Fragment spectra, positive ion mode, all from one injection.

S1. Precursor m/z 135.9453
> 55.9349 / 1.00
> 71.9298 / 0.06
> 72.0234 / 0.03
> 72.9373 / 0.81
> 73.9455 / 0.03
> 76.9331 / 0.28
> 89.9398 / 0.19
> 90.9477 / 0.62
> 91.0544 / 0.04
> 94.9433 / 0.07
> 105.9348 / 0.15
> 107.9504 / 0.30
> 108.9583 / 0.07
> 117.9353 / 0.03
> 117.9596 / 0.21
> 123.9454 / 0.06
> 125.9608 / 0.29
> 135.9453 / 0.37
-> Likely inorganic or metal-containing ion. Estimated probability 0.80. Retention time: 5 s.

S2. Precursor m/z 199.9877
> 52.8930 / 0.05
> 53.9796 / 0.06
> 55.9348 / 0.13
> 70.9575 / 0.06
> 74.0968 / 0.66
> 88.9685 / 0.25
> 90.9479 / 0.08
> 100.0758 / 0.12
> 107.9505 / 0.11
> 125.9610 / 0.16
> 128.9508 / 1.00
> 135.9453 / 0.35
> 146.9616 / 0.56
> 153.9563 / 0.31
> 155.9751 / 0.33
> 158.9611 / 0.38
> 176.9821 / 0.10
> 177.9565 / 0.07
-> Likely inorganic or metal-containing ion. Estimated probability 0.80. Retention time: 6 s.

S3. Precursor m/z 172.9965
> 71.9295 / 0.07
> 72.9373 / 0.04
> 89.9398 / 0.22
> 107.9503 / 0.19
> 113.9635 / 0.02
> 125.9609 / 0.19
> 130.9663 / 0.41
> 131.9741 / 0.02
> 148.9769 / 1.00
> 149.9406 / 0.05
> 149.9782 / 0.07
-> Likely inorganic or metal-containing ion. Estimated probability 0.80. Retention time: 6 s.

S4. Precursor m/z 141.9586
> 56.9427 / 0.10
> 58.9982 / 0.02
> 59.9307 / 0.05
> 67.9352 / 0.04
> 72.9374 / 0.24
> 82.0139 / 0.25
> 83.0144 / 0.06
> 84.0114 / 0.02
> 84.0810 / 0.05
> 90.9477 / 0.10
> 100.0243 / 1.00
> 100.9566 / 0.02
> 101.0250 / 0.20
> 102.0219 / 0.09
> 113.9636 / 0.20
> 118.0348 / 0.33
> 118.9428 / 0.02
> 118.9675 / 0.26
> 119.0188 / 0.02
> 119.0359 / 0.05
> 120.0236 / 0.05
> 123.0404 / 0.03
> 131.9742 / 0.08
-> Likely inorganic or metal-containing ion. This scan alone may not settle the call. Estimated probability 0.78. Retention time: 13 s.

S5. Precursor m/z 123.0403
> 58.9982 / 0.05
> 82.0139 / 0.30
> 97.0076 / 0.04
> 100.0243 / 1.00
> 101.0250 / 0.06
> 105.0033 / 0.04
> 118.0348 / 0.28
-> Reads as magnesium adduct ion (MgC4H7N2O+). Estimated probability 0.89. Retention time: 12 s.

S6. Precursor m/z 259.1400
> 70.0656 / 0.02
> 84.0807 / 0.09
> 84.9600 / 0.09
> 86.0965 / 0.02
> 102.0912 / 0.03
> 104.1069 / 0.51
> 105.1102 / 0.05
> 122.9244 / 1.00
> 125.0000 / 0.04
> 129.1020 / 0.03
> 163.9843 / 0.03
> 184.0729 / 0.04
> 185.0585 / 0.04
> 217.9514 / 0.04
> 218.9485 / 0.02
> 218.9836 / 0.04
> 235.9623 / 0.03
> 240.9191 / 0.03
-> Ion formula probably C10H19N4O4+. This ion alone may not settle the call. Much of the strong signal is not assigned to this ion. Retention time: 13 s.

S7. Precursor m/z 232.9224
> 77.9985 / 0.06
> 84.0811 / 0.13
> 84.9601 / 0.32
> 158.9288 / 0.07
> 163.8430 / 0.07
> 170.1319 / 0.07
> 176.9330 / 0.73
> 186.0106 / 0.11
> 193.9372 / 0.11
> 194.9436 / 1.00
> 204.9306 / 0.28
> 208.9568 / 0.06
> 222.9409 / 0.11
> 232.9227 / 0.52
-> Likely inorganic or metal-containing ion. Estimated probability 0.80. Retention time: 13 s.

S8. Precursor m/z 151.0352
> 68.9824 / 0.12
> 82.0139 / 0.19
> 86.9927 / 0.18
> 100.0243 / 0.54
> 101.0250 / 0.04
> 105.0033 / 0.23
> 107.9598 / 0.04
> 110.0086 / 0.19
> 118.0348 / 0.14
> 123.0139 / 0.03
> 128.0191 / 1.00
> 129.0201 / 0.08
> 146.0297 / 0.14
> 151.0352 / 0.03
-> Reads as magnesium adduct ion (MgC5H7N2O2+). Estimated probability 0.79. Retention time: 13 s.

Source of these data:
Sample origin: Mus musculus
Mass spectrometer: Q Exactive
Extract: methanol-water (1:1)
Sex: female
Method: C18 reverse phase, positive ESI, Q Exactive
Material: uterus
Project: ABX 3D Mouse Plates 17-21
Accession: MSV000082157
